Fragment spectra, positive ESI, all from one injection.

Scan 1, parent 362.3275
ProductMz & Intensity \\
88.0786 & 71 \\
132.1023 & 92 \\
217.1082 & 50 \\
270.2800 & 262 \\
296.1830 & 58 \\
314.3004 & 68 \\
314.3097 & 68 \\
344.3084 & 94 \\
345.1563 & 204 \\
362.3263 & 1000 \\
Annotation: Composition C20H44NO4+; not identified further. A better scan would help confirm this. tR 6.7 min.

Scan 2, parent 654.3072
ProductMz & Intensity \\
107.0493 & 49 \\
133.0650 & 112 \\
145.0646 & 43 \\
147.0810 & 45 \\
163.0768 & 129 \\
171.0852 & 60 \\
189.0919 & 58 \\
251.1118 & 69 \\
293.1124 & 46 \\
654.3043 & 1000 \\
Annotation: Best ion formula, uncertain: C39H44NO8+. A better scan would help confirm this. (p = 0.69). tR 6.7 min.
Annotated peaks: 107.0493 C7H7O+; 133.0650 C9H9O+; 145.0646 C10H9O+; 147.0810 C10H11O+; 189.0919 C12H13O2+; 251.1118 C10H19O7+; 654.3043 C39H44NO8+ (precursor)

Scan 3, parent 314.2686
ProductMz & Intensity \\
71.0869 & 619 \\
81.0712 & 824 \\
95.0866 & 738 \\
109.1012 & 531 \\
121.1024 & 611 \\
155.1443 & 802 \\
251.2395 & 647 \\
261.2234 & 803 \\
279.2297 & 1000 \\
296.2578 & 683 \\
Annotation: Composition C18H36NO3+; not identified further. (p = 1.00). tR 6.6 min.
Annotated peaks: 95.0866 C7H11+; 109.1012 C8H13+; 121.1024 C9H13+; 155.1443 C10H19O+; 261.2234 C18H29O+ (loss of 2 H2O + NH3); 296.2578 C18H34NO2+ (loss of H2O)

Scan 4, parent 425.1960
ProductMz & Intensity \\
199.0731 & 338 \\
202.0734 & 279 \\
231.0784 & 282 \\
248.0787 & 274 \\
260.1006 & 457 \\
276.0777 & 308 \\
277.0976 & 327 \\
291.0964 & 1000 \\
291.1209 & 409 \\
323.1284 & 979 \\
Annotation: Composition C25H29O6+; not identified further. A better scan would help confirm this. Much of the strong signal is not assigned to this ion. tR 6.7 min.

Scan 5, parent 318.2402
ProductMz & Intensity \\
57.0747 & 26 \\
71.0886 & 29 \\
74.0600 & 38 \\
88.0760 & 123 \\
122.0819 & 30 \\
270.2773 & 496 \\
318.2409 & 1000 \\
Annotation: Composition C18H33NNaO2+; not identified further. Another ion of the same compound would help confirm this. tR 6.7 min.

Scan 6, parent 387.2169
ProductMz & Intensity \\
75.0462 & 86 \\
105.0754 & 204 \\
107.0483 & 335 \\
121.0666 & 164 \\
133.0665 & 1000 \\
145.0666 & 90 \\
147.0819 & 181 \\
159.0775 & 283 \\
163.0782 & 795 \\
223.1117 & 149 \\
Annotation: Composition C23H31O5+; not identified further. Another ion of the same compound would help confirm this. Much of the strong signal is not assigned to this ion. tR 6.6 min.

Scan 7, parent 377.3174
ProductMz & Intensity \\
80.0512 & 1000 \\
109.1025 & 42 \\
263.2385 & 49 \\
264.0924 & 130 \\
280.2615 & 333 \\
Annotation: Composition C23H41N2O2+; not identified further. A better scan would help confirm this. Much of the strong signal is not assigned to this ion. tR 6.7 min.

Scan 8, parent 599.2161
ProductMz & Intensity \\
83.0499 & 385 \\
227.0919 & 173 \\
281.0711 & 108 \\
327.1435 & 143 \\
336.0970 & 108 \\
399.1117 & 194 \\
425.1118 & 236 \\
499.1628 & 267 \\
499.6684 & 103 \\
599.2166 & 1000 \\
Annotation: Small ions: 83.0499 C5H7O+. tR 6.5 min.

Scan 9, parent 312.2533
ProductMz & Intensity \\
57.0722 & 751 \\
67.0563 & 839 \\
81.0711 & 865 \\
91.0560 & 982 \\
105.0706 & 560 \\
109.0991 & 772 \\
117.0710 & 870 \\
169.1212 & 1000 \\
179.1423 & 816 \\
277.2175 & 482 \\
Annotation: Composition C18H34NO3+; not identified further. A better scan would help confirm this. tR 6.6 min.

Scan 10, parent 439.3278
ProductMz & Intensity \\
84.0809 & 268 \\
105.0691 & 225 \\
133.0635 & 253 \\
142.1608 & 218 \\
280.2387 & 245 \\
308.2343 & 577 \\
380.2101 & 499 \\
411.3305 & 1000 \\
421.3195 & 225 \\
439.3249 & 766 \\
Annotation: Best ion formula, uncertain: C23H43N4O4+. (p = 0.60). tR 6.6 min.
Annotated peaks: 84.0809 C5H10N+; 105.0691 C8H9+; 133.0635 C7H7N3+•; 280.2387 C16H30N3O+; 308.2343 C17H30N3O2+; 411.3305 C22H43N4O3+ (loss of CO); 421.3195 C23H41N4O3+ (loss of H2O); 439.3249 C23H43N4O4+ (precursor)
Structure candidates for C23H42N4O4 [M+H]+, most likely first: Halolitoralin C, CCC(C)C1NC(=O)C(CC(C)C)NC(=O)C(C(C)CC)NC(=O)C(C(C)C)NC1=O 0.20; Halolitoralin B, CCC(C)C1NC(=O)C(CC(C)C)NC(=O)C(C(C)C)NC(=O)C(CC(C)C)NC1=O 0.07; CCC(C)C1NC(=O)C(CC(C)C)NC(=O)C(CC(C)C)NC(=O)C(C(C)C)NC1=O 0.04; something else 0.69

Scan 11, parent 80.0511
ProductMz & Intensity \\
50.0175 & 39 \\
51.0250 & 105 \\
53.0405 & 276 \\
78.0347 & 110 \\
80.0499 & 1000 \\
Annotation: Composition C5H6N+; not identified further. tR 6.6 min.

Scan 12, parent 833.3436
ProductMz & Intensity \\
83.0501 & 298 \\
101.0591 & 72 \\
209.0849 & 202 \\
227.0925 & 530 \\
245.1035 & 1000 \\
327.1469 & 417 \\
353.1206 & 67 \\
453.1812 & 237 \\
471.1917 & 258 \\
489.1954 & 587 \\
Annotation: Best ion formula, uncertain: C38H57O20+. (p = 0.79). tR 6.5 min.
Annotated peaks: 83.0501 C5H7O+; 101.0591 C5H9O2+; 227.0925 C11H15O5+; 245.1035 C11H17O6+; 453.1812 C15H33O15+; 489.1954 C22H33O12+

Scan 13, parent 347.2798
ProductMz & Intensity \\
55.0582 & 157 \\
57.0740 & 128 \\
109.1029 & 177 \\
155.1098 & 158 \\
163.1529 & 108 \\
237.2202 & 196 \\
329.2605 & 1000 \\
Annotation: Best ion formula, uncertain: C19H39O5+. Much of the strong signal is not assigned to this ion. tR 6.6 min.

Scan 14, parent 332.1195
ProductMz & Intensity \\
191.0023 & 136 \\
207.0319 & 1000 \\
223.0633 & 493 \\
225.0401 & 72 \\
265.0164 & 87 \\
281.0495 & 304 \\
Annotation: Likely siloxane background ion. (p = 0.95). tR 6.6 min.

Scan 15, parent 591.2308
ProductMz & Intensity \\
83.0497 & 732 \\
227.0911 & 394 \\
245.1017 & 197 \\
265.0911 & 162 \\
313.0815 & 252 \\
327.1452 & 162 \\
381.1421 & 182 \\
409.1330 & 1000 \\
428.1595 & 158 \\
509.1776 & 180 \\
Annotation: Small ions: 83.0497 C5H7O+. tR 6.5 min.

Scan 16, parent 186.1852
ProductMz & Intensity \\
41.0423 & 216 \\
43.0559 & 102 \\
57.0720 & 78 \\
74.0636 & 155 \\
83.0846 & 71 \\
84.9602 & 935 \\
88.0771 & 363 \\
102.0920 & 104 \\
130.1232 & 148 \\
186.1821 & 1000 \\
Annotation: Losses from the precursor: C4H8 to 130.1232. Small ions: 130.1232 C7H16NO+, 102.0920 C5H12NO+, 83.0846 C6H11+. tR 6.6 min.

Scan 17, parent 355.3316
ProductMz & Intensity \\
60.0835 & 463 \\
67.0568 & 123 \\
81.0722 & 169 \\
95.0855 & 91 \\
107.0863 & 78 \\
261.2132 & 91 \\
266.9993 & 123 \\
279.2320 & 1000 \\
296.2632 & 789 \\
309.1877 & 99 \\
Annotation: Small ions: 107.0863 C8H11+, 95.0855 C7H11+. tR 6.9 min.

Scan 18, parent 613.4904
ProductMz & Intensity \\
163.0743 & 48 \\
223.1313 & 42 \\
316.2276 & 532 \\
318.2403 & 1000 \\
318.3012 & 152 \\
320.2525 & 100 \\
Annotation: Best ion formula, uncertain: C36H66N2NaO4+. (p = 0.85). tR 6.7 min.
Annotated peaks: 223.1313 C11H20NaO3+; 316.2276 C20H30NO2+; 318.2403 C18H33NNaO2+; 318.3012 C18H40NO3+

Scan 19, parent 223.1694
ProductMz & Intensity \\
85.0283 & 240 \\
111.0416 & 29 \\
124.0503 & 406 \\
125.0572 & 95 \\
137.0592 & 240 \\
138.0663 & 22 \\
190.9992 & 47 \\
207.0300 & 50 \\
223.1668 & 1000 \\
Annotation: Small ions: 85.0283 C4H5O2+. tR 6.8 min.

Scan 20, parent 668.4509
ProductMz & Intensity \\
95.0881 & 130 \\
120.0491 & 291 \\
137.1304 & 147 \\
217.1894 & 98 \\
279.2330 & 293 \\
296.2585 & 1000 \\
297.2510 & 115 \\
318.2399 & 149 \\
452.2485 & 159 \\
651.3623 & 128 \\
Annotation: Best ion formula, uncertain: C33H67NO10P+. (p = 0.53). tR 6.9 min.
Annotated peaks: 279.2330 C18H31O2+; 296.2585 C18H34NO2+

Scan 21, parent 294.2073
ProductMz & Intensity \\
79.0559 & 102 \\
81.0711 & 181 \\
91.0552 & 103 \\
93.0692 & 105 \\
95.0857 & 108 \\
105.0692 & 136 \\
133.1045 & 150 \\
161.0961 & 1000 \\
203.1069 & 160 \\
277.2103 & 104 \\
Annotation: Best ion formula, uncertain: C17H28NO3+. A better scan would help confirm this. (p = 0.84). tR 6.8 min.
Annotated peaks: 91.0552 C7H7+; 93.0692 C7H9+; 95.0857 C7H11+; 105.0692 C8H9+; 161.0961 C11H13O+

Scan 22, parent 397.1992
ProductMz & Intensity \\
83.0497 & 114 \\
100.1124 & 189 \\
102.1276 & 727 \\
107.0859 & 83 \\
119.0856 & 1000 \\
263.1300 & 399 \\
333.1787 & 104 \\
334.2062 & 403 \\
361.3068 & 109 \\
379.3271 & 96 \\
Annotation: Small ions: 119.0856 C9H11+, 107.0859 C8H11+, 102.1276 C6H16N+, 100.1124 C6H14N+, 83.0497 C5H7O+. tR 6.9 min.

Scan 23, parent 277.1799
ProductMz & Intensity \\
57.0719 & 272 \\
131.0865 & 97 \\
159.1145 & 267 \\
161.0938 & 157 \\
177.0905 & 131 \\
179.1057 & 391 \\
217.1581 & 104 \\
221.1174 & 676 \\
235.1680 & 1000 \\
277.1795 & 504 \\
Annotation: Likely formula C17H24O3 ([M+H]+, ion C17H25O3+). (p = 0.78). tR 6.8 min.
Annotated peaks: 131.0865 C10H11+; 177.0905 C11H13O2+; 179.1057 C11H15O2+ (loss of C6H10O); 217.1581 C15H21O+ (loss of C2H4O2); 221.1174 C13H17O3+ (loss of C4H8); 235.1680 C15H23O2+ (loss of C2H2O); 277.1795 C17H25O3+ (precursor)

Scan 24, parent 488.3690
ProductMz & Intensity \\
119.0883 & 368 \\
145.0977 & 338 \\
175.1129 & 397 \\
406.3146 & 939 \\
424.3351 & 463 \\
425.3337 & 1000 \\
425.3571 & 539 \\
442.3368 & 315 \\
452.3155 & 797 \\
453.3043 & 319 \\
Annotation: Unassigned. tR 6.6 min.

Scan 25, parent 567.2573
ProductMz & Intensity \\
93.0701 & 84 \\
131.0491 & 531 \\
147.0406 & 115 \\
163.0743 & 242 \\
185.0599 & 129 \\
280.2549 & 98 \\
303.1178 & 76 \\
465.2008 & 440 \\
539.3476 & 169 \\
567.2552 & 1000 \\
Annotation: Composition C30H40NaO9+; not identified further. A better scan would help confirm this. tR 6.7 min.

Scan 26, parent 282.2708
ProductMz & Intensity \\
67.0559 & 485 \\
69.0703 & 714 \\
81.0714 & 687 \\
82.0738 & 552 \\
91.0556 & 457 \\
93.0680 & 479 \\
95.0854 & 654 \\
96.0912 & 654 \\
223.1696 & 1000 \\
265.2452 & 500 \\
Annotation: Losses from the precursor: NH3 to 265.2452. Small ions: 69.0703 C5H9+. tR 6.8 min.

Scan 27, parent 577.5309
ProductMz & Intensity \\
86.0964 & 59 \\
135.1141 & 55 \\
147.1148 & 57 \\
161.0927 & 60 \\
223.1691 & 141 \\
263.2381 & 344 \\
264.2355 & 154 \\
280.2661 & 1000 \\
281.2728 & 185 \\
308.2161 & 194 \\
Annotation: Best ion formula, uncertain: C36H69N2O3+. Another ion of the same compound would help confirm this. tR 6.8 min.

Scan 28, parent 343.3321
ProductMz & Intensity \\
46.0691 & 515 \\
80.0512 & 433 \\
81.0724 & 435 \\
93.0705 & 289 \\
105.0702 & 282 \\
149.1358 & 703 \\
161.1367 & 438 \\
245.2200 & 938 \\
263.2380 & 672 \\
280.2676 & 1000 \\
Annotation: Small ions: 105.0702 C8H9+, 93.0705 C7H9+. tR 6.8 min.

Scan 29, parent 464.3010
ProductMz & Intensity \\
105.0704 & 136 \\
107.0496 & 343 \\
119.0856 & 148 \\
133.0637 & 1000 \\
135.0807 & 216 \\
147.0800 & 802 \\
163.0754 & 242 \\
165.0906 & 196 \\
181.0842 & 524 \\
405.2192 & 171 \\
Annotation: Composition C26H42NO6+; not identified further. (p = 0.95). tR 6.9 min.
Annotated peaks: 105.0704 C8H9+; 107.0496 C7H7O+; 119.0856 C9H11+; 135.0807 C9H11O+; 147.0800 C10H11O+; 163.0754 C10H11O2+; 165.0906 C10H13O2+

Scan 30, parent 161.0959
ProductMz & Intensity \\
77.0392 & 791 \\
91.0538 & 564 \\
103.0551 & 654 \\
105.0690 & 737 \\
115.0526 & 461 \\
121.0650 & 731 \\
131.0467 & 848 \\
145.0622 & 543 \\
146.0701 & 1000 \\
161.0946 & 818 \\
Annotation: Small ions: 103.0551 C8H7+, 91.0538 C7H7+, 77.0392 C6H5+. tR 6.8 min.

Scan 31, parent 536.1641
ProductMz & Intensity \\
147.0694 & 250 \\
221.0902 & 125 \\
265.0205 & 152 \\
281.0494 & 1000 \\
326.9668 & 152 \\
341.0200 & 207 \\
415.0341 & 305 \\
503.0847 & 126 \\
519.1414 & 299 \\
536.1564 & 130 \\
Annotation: Likely siloxane background ion. (p = 0.95). tR 6.6 min.

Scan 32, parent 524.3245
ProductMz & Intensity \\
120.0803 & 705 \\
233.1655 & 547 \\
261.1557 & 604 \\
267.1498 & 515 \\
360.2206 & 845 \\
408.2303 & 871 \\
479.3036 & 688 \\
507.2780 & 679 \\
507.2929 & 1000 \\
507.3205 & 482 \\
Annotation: Losses from the precursor: CH3NO to 479.3036. Small ions: 120.0803 C8H10N+. tR 6.7 min.

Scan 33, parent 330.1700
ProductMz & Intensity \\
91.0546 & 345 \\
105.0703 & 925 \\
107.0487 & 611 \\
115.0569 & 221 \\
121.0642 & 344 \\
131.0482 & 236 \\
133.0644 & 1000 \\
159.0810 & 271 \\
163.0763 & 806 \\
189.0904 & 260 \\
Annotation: Tentatively c1cc(OCC2CO2)ccc1Cc1ccc(OCC2CO2)cc1 or a related isomer (C19H20O4, [M+NH4]+). (p = 0.56). tR 6.7 min.
Annotated peaks: 91.0546 C7H7+; 105.0703 C8H9+; 107.0487 C7H7O+; 121.0642 C8H9O+; 131.0482 C9H7O+; 133.0644 C9H9O+; 159.0810 C11H11O+; 163.0763 C10H11O2+; 189.0904 C12H13O2+
Structure candidates for C19H20O4 [M+NH4]+, most likely first: c1cc(OCC2CO2)ccc1Cc1ccc(OCC2CO2)cc1 0.30; c1ccc(OCC2CO2)c(Cc2ccccc2OCC2CO2)c1 0.12; c1ccc(OCC2CO2)c(Cc2ccc(OCC3CO3)cc2)c1 0.07; something else 0.51

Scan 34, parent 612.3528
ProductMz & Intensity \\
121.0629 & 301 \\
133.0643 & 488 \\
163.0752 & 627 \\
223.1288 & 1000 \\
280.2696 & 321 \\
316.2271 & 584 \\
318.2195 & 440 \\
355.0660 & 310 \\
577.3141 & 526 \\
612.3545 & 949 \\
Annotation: Losses from the precursor: H2O + NH3 to 577.3141. tR 6.7 min.

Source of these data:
Source given for the study: unidentified soil organisms
MS platform: TripleTOF 5600
Study design: Untargeted metabolomics of soil samples was used to study how soil metabolites change under different nitrogen deposition conditions.
Run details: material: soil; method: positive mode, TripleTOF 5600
Data set: Nitrogen deposition soil samples
Tags: untargeted soil metabolomics
